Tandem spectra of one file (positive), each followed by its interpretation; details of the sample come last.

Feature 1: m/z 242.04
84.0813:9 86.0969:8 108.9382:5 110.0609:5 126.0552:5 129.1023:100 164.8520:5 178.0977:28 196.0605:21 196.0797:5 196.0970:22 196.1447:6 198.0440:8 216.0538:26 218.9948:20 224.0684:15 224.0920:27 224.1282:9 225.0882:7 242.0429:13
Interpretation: No confident match or formula. RT 52 s.

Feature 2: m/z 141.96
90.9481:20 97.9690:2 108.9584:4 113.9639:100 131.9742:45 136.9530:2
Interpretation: Reads as inorganic or metal-containing ion. Estimated probability 0.80. RT 50 s.

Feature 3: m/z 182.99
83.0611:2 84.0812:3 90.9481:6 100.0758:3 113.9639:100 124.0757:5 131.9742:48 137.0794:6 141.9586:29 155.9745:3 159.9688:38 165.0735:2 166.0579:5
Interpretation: Reads as inorganic or metal-containing ion. Estimated probability 0.80. RT 50 s.

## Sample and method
Source: Homo sapiens
MS platform: Q Exactive
Material: feces
Method: Q Exactive
Title: AMG SeedGrant
Tags: fecal, American gut, uk gut
